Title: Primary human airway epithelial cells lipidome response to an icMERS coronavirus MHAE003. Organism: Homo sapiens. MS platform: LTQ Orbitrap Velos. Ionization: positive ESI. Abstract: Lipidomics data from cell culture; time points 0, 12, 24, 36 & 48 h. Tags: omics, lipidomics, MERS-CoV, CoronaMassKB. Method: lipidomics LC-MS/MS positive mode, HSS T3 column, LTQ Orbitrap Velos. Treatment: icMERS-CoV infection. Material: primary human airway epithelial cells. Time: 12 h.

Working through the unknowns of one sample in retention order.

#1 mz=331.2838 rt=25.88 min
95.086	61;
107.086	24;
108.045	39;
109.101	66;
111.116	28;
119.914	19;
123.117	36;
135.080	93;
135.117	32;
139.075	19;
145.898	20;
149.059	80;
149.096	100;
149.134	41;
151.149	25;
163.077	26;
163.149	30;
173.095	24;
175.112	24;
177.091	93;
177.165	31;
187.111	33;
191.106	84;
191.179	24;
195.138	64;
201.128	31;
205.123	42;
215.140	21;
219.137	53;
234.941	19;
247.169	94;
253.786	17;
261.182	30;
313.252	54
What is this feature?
Likely formula C19H38O4 ([M+H]+, ion C19H39O4+).

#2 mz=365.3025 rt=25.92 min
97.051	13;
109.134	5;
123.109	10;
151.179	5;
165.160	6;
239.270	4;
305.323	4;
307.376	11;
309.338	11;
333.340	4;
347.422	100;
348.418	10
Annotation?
Tentative composition C23H41O3+. A better scan would help confirm this. Some main peaks are unassigned, so the spectrum may be mixed.

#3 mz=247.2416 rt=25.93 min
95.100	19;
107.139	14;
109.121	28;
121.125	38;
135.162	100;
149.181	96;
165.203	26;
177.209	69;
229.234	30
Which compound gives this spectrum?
The ion is C18H31+. A better scan would help confirm this. Some main peaks are unassigned, so the spectrum may be mixed.

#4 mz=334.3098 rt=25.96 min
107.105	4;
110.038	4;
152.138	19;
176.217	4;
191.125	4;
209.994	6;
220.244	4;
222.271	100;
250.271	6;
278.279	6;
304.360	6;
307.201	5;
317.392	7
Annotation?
The ion is C22H40NO+. A better scan would help confirm this. Some main peaks are unassigned, so the spectrum may be mixed.

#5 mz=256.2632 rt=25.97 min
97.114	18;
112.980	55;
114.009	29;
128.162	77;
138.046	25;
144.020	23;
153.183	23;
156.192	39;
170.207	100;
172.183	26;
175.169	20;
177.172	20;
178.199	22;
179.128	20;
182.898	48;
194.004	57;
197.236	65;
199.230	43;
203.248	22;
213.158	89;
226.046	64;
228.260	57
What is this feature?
Tentative composition C16H34NO+. Some main peaks are unassigned, so the spectrum may be mixed.

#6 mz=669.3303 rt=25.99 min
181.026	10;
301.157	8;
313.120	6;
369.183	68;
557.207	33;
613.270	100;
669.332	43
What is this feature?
Mass differences fit C4H8 to 613.270. Tentative formulas, best first: C34H55O9P2+ (100% of fragment height); C41H46N2NaO5+ (100% of fragment height).

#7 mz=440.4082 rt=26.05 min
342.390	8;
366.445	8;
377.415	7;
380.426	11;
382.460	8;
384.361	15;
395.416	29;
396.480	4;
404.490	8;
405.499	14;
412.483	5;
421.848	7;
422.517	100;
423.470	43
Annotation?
Tentative composition C27H54NO3+. A better scan would help confirm this. Some main peaks are unassigned, so the spectrum may be mixed.

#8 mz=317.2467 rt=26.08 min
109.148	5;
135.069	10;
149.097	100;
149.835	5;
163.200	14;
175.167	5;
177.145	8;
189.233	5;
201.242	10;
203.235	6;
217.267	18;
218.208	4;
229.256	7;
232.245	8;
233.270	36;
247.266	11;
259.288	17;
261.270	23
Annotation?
Tentative composition C21H33O2+. Some main peaks are unassigned, so the spectrum may be mixed.

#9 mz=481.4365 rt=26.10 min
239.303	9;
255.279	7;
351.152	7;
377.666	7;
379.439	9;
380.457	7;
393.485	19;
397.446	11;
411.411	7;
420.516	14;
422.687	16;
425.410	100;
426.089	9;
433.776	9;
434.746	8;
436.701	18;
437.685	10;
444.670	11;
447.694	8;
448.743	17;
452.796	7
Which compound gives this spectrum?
Tentative composition C29H57N2O3+. Another ion of the same compound would help confirm this.

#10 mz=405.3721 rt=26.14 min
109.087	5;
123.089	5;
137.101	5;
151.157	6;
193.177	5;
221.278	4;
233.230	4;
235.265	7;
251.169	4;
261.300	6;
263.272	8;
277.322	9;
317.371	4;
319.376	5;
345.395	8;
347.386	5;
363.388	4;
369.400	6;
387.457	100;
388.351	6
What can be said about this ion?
Tentative composition C27H49O2+. A better scan would help confirm this. Some main peaks are unassigned, so the spectrum may be mixed.

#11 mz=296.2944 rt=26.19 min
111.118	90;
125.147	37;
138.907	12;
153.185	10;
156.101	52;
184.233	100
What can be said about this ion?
Tentative composition C19H38NO+. Some main peaks are unassigned, so the spectrum may be mixed.

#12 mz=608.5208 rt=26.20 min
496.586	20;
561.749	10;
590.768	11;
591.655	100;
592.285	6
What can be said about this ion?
Reads as inorganic or metal-containing ion.

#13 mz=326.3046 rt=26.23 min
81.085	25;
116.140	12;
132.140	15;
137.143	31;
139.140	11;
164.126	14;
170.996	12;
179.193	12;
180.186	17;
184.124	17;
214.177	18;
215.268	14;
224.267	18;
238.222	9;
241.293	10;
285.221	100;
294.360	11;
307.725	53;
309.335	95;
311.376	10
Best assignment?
The ion is C20H40NO2+. Some main peaks are unassigned, so the spectrum may be mixed.

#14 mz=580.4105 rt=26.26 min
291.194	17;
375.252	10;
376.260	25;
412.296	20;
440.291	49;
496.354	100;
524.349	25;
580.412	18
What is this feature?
Tentative composition C35H54N3O4+.
Peaks:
- 376.260 C21H34N3O3+
- 412.296 C25H38N3O2+
- 440.291 C26H38N3O3+
- 496.354 C30H46N3O3+
- 524.349 C31H46N3O4+
- 580.412 C35H54N3O4+ precursor

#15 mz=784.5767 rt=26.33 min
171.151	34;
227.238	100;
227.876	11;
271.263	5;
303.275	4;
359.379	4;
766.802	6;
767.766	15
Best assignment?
[M+NH4]+ of C40H78O13; a weak lead is CCCCCCCCCCCC(=O)OCCOCCOCCOCCOCCOCCOCCOCCOCCOCCOC(=O)CCCCCCC or something close to it. Class: Glycerolipids. A better scan would help confirm this.
Chance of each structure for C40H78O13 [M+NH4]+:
- CCCCCCCCCCCC(=O)OCCOCCOCCOCCOCCOCCOCCOCCOCCOCCOC(=O)CCCCCCC, p=68%
- CCCCCCCCCCCC(=O)OCCOCCOCCOCCOCCOCCOCCOCCOCCOCCOC(=O)C(CC)CCCC, p=4%
- something else, p=28%
Peaks:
- 227.238 C15H31O+
- 271.263 C17H35O2+

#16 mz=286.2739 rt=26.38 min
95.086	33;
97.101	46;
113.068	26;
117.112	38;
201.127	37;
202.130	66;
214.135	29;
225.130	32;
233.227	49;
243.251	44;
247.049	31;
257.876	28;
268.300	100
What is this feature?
Tentative composition C17H36NO2+.
